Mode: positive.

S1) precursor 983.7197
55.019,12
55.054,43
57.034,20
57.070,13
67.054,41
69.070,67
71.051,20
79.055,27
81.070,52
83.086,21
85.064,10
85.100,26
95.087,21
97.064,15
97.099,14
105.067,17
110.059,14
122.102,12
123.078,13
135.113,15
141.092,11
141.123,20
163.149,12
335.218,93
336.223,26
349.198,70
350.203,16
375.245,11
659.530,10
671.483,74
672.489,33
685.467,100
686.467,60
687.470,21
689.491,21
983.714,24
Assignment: Ion formula probably C57H100NaO11+. Eluted at 3.5 min.
Annotated peaks: 55.019 C3H3O+ | 55.054 C4H7+ | 57.034 C3H5O+ | 57.070 C4H9+ | 67.054 C5H7+ | 69.070 C5H9+ | 79.055 C6H7+ | 81.070 C6H9+ | 83.086 C6H11+ | 85.064 C5H9O+ | 85.100 C6H13+ | 97.064 C6H9O+ | 97.099 C7H13+ | 123.078 C6H12NaO+ | 141.092 C8H13O2+ | 163.149 C12H19+ | 659.530 C43H72NaO3+ | 983.714 precursor

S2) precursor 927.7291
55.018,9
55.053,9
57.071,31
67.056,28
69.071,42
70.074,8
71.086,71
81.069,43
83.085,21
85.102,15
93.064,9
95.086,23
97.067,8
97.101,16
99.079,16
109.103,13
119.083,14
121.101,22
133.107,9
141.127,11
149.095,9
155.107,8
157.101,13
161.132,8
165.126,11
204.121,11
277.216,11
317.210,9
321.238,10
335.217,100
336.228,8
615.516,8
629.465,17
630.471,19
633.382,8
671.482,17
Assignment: Ion formula probably C55H100NaO9+. Eluted at 3.4 min.
Annotated peaks: 55.018 C3H3O+ | 55.053 C4H7+ | 57.071 C4H9+ | 69.071 C5H9+ | 71.086 C5H11+ | 81.069 C6H9+ | 83.085 C6H11+ | 85.102 C6H13+ | 95.086 C7H11+ | 97.101 C7H13+ | 99.079 C6H11O+ | 121.101 C9H13+ | 141.127 C9H17O+ | 149.095 C10H13O+ | 155.107 C9H15O2+ | 157.101 C12H13+ | 161.132 C12H17+ | 335.217 C18H32NaO4+ | 615.516 C36H71O7+ | 629.465 C35H65O9+ | 671.482 C39H68NaO7+

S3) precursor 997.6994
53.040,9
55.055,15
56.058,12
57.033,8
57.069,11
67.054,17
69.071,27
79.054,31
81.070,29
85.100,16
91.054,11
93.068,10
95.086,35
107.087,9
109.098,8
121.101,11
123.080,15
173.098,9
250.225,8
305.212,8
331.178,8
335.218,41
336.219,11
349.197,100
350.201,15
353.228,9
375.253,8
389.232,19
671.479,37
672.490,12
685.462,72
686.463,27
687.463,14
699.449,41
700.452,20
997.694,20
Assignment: Likely formula C57H98O12 ([M+Na]+, ion C57H98NaO12+). Class: Glycerolipids. Eluted at 3.3 min.
Annotated peaks: 53.040 C4H5+ | 55.055 C4H7+ | 57.033 C3H5O+ | 57.069 C4H9+ | 67.054 C5H7+ | 69.071 C5H9+ | 79.054 C6H7+ | 81.070 C6H9+ | 85.100 C6H13+ | 91.054 C7H7+ | 95.086 C7H11+ | 107.087 C8H11+ | 121.101 C9H13+ | 123.080 C8H11O+ | 305.212 C19H29O3+ | 997.694 precursor

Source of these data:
Sample origin: Antarctic bacteria
Instrument: Agilent QTOF
This injection: medium: ISP4
Project: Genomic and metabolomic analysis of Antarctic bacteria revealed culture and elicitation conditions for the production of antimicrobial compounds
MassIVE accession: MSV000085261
